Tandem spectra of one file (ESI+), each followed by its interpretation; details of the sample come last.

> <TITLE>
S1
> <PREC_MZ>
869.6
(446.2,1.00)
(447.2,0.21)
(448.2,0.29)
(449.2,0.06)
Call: Likely Tilmicosin, CCC1OC(=O)CC(O)C(C)C(OC2OC(C)C(O)C(N(C)C)C2O)C(CCN2CC(C)CC(C)C2)CC(C)C(=O)C=CC(C)=CC1COC1OC(C)C(O)C(OC)C1OC or a close isomer (C46H80N2O13, [M+H]+). Elutes at 393 s.
Ranked candidates for C46H80N2O13 [M+H]+: Tilmicosin, CCC1OC(=O)CC(O)C(C)C(OC2OC(C)C(O)C(N(C)C)C2O)C(CCN2CC(C)CC(C)C2)CC(C)C(=O)C=CC(C)=CC1COC1OC(C)C(O)C(OC)C1OC 71%; none of these 29%

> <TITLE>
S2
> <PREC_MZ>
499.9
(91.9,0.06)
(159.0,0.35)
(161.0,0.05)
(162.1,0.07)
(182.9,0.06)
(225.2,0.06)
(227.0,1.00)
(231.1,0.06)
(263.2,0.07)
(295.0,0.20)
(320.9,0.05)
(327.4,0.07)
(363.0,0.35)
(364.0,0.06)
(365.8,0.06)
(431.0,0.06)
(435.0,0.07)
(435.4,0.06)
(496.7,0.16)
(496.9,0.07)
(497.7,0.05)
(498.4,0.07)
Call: Likely inorganic or metal-containing ion. A better scan would help confirm this. Elutes at 713 s.

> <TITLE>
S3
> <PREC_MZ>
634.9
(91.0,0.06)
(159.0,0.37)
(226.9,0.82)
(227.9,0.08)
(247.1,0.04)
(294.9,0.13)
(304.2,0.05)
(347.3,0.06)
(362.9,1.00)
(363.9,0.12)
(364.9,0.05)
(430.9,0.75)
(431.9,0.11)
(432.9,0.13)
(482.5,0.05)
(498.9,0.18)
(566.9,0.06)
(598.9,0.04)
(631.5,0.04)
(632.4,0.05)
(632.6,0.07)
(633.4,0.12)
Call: Likely inorganic or metal-containing ion. Elutes at 739 s.

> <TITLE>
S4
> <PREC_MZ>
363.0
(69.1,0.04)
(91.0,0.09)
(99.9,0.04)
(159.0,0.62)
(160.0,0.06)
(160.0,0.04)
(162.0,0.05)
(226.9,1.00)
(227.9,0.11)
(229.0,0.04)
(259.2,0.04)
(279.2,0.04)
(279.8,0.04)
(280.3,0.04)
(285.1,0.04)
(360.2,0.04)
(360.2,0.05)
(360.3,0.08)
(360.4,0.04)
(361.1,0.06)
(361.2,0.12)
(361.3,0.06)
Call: Likely inorganic or metal-containing ion. Elutes at 670 s.

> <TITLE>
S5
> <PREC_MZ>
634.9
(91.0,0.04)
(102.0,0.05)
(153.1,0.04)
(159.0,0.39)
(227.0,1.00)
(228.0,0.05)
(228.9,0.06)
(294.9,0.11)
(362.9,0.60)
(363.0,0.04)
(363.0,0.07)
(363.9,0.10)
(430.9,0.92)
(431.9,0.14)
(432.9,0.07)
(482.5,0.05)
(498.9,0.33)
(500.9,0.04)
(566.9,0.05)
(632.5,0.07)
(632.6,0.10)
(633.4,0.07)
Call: Likely inorganic or metal-containing ion. Elutes at 740 s.

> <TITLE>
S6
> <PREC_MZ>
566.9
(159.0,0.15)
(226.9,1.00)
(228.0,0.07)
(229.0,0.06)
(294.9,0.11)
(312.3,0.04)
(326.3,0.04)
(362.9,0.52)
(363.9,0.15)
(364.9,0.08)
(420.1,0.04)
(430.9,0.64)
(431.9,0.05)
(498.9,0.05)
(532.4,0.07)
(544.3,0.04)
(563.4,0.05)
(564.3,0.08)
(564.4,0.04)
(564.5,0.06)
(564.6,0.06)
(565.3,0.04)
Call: Likely inorganic or metal-containing ion. Elutes at 657 s.

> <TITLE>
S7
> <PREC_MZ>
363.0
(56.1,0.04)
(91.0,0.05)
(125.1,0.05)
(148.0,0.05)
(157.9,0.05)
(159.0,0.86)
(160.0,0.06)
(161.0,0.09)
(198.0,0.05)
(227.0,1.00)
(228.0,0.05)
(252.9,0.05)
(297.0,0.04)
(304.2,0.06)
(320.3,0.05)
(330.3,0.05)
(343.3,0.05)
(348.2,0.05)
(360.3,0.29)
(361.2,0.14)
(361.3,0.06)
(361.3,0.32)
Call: Likely inorganic or metal-containing ion. A better scan would help confirm this. Elutes at 639 s.

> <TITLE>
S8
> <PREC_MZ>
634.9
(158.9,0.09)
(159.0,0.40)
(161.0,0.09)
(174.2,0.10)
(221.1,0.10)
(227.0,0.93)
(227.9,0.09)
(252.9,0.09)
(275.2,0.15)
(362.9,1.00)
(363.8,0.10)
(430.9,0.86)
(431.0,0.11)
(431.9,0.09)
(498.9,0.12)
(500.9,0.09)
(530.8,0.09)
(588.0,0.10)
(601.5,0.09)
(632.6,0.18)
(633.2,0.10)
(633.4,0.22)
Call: Likely inorganic or metal-containing ion. A better scan would help confirm this. Elutes at 703 s.

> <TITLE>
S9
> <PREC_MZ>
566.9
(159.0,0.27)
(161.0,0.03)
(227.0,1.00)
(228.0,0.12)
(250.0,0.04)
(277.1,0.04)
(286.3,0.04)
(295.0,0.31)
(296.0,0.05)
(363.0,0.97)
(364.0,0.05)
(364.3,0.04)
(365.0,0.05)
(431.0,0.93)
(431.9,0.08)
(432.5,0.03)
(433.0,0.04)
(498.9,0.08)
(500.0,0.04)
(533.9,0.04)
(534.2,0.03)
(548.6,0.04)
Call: Likely inorganic or metal-containing ion. A better scan would help confirm this. Elutes at 751 s.

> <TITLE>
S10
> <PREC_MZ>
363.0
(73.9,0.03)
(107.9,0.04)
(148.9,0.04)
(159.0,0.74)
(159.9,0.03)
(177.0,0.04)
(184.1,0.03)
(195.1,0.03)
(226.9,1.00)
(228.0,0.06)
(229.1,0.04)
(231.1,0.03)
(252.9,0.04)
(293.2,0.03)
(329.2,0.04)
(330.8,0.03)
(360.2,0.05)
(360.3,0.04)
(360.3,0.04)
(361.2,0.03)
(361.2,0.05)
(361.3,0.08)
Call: Likely inorganic or metal-containing ion. Elutes at 669 s.

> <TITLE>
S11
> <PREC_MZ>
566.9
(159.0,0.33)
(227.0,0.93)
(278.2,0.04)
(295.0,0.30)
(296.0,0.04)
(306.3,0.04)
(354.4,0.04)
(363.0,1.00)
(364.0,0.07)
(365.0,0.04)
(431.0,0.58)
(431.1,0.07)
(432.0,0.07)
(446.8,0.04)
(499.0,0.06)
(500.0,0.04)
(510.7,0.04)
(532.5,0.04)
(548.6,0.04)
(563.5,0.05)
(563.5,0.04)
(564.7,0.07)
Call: Likely inorganic or metal-containing ion. A better scan would help confirm this. Elutes at 688 s.

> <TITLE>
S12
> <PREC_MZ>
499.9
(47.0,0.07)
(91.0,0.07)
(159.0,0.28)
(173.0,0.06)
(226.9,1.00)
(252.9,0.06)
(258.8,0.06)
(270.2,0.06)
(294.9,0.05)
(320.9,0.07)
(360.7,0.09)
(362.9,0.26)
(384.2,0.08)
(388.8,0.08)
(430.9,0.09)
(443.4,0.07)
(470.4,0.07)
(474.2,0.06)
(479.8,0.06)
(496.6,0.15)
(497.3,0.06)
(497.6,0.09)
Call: Likely inorganic or metal-containing ion. A better scan would help confirm this. Elutes at 711 s.

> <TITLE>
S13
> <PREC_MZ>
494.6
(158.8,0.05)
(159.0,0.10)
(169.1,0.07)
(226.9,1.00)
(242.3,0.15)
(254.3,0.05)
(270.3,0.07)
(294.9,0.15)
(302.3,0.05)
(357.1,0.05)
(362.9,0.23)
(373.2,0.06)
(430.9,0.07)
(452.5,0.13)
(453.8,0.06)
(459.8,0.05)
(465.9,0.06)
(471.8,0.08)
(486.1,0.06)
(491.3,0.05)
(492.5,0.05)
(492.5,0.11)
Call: Likely inorganic or metal-containing ion. A better scan would help confirm this. Elutes at 696 s.

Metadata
Organism: Cyanobacteria
Instrument: maXis
Preparation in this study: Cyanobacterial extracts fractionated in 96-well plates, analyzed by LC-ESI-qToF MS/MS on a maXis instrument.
Method: LC-ESI-qToF MS/MS, maXis
Title: Cyanobacteria
Accession: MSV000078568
